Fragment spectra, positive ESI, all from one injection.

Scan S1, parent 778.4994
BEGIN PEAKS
146.9815, int 756
184.0728, int 9653 <C5H15NO4P+>
313.2773, int 786
335.2556, int 801
455.2183, int 9624 <C23H36O7P+>
456.2241, int 2754
457.2318, int 10000
458.2335, int 2493
760.4912, int 3013 <C43H71NO8P+ (H2O lost)>
761.4827, int 1337
END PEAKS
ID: Ion formula probably C43H73NO9P+. A better scan would help confirm this. Observed at 9.3 min.

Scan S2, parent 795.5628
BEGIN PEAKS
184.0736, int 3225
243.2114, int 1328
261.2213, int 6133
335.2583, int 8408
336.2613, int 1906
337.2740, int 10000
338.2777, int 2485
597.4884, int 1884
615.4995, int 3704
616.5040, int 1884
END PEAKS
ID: Precursor loses C6H12O6 to 615.4995. No confident formula. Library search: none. Observed at 9.6 min.

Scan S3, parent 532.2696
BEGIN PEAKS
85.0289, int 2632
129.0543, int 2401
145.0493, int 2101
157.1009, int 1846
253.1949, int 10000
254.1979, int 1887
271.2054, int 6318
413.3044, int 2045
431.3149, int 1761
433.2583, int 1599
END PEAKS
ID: By mass alone: 157.1009 C12H13+, 85.0289 C4H5O2+. No confident formula. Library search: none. Observed at 4.9 min.

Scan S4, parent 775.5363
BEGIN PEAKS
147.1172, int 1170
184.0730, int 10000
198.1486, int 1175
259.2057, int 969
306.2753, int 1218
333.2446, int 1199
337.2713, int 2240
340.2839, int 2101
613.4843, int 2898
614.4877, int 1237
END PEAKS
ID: Precursor loses C6H10O5 to 613.4843. By mass alone: 147.1172 C11H15+. No confident formula. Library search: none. Observed at 8.8 min.

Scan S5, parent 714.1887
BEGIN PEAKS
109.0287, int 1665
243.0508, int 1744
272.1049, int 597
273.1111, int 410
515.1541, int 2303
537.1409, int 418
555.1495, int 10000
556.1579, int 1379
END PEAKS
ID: Tentative formulas, best first: C30H36NO19+ (95% of fragment height). Under C30H36NO19+: fragment formulas: 555.1495 C28H27O12+, 537.1409 C28H25O11+, 515.1541 C26H27O11+, 273.1111 C16H17O4+, 243.0508 C10H11O7+, 109.0287 C6H5O2+. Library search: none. Observed at 4.0 min.

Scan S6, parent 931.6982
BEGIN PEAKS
335.2191, int 1238 <C18H32NaO4+>
678.4810, int 1272 <C41H67NaO6+•>
762.5815, int 1570 <C49H78O6+•>
791.5795, int 1152
843.6111, int 10000 <C52H84NaO7+ (C5H12O lost)>
844.6154, int 5894 <C52H85NaO7+•>
845.6147, int 1794
913.6891, int 4070 <C57H94NaO7+ (H2O lost)>
914.6928, int 2976
931.6988, int 8711 <C57H96NaO8+ precursor>
END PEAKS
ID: Ion formula probably C57H96NaO8+. Observed at 10.9 min.

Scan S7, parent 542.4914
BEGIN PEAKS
182.1499, int 301
200.1646, int 5884 <C11H22NO2+>
201.1685, int 743
326.3060, int 992 <C20H40NO2+>
542.4901, int 10000 <C31H64N3O4+ precursor>
END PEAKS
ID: Ion formula probably C31H64N3O4+. Observed at 7.5 min.

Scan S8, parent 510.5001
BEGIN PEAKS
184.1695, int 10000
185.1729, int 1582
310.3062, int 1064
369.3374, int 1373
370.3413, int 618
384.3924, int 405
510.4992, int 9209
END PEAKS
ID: Tentative formulas, best first: C31H64N3O2+ (40% of fragment height). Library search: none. Observed at 8.2 min.

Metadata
Source given for the study: food metagenome
MS platform: maXis
Study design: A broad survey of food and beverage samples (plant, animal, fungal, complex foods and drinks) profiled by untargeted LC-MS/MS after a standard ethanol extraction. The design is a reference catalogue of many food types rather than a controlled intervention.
Sample metadata: extract: ethanol-water (19:1); material: Oats_raw; food category: food_source_plant; method: C18 reverse phase UHPLC, ESI positive, Bruker maXis impact HD; setting: solid material, frozen
Data set: GFOP - Food - Beverage - Data set 1
MassIVE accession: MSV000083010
